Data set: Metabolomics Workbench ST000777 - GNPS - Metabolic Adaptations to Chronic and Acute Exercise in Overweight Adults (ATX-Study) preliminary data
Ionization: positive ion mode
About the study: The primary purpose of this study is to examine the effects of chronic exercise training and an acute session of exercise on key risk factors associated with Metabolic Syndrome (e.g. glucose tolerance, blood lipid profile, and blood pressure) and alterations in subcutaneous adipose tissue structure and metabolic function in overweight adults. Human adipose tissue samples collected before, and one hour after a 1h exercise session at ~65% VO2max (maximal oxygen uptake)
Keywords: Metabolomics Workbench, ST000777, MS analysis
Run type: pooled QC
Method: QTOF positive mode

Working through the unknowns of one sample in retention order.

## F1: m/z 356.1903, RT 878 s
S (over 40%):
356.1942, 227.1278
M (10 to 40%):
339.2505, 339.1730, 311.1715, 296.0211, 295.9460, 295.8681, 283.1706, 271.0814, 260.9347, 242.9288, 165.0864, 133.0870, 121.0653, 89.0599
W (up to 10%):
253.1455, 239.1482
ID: Low-mass fragments fit 133.0870 C6H13O3+, 121.0653 C8H9O+, 89.0599 C4H9O2+. Commonly read as 133.0870 (polyethylene glycol unit), though other structures fit. No confident formula. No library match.

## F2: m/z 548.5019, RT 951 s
S (over 40%):
548.5039 [C35H66NO3+ (precursor)], 475.4171 [C31H55O3+ loss of C4H11N], 419.3518 [C27H47O3+]
M (10 to 40%):
531.4759 [C35H63O3+ loss of NH3], 489.2518, 167.0706 [C9H11O3+], 149.0612, 107.0504, 88.1138
W (up to 10%):
488.2280, 468.3782, 377.1286, 317.1028, 205.1244, 163.1123 [C11H15O+], 102.1281
ID: [M+NH4]+ of C35H62O3; probably Irganox 1076, CCCCCCCCCCCCCCCCCCOC(=O)CCc1cc(C(C)(C)C)c(O)c(C(C)(C)C)c1 or a near isomer. Likely class: Fatty Acyls.
Possible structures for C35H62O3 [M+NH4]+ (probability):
Irganox 1076, CCCCCCCCCCCCCCCCCCOC(=O)CCc1cc(C(C)(C)C)c(O)c(C(C)(C)C)c1 0.38
octadecyl 3-(2,3-ditert-butyl-4-hydroxyphenyl)propanoate, CCCCCCCCCCCCCCCCCCOC(=O)CCc1ccc(O)c(C(C)(C)C)c1C(C)(C)C 0.03
none of these 0.59

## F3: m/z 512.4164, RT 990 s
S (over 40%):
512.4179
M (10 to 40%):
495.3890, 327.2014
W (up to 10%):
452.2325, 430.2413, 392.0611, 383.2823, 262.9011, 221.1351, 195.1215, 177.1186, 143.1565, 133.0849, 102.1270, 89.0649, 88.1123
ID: Mass differences fit NH3 to 495.3890. Low-mass fragments fit 102.1270 C6H16N+, 88.1123 C5H14N+. No confident formula. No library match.

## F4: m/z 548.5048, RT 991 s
S (over 40%):
548.5023 [C35H66NO3+ (precursor)], 475.4140 [C31H55O3+ loss of C4H11N], 419.3545 [C27H47O3+]
M (10 to 40%):
531.4689, 489.2549, 465.2843, 317.1072, 167.0699 [C9H11O3+], 149.0588 [C9H9O2+], 107.0505, 88.1134
W (up to 10%):
488.2414, 468.3785, 401.2105, 313.2484, 204.9807, 163.1097, 102.1278
ID: [M+NH4]+ of C35H62O3; a weak lead is Irganox 1076, CCCCCCCCCCCCCCCCCCOC(=O)CCc1cc(C(C)(C)C)c(O)c(C(C)(C)C)c1 or something close to it. Likely class: Fatty Acyls. This scan alone may not settle the call.
Possible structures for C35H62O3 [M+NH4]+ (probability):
Irganox 1076, CCCCCCCCCCCCCCCCCCOC(=O)CCc1cc(C(C)(C)C)c(O)c(C(C)(C)C)c1 0.64
octadecyl 3-(2,3-ditert-butyl-4-hydroxyphenyl)propanoate, CCCCCCCCCCCCCCCCCCOC(=O)CCc1ccc(O)c(C(C)(C)C)c1C(C)(C)C 0.03
none of these 0.33

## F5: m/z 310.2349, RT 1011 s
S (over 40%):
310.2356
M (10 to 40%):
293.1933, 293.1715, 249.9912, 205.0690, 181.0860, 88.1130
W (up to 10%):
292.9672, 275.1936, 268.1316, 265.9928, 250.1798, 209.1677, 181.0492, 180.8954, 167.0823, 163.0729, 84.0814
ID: Low-mass fragments fit 88.1130 C5H14N+, 84.0814 C5H10N+. No confident formula. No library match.

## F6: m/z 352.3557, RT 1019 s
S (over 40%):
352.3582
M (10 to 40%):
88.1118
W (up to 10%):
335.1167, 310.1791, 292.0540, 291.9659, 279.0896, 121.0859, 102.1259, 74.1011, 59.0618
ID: Low-mass fragments fit 121.0859 C5H13O3+, 88.1118 C5H14N+. No confident formula. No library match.

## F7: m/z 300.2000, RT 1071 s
S (over 40%):
283.1735 [C12H27O7+ loss of NH3]
M (10 to 40%):
300.1987 [C12H30NO7+ (precursor)], 217.1093, 88.1104
W (up to 10%):
283.1201, 177.1105, 138.9132, 102.1268
ID: [M+NH4]+ of C12H26O7; probably Hexaethylene glycol, OCCOCCOCCOCCOCCOCCO or a near isomer. Likely class: Organooxygen compounds.
Possible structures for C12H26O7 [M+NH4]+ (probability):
Hexaethylene glycol, OCCOCCOCCOCCOCCOCCO 0.44
none of these 0.56

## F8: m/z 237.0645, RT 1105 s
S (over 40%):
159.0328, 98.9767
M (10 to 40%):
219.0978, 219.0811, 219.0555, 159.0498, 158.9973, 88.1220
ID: Reads as metal adduct ion.
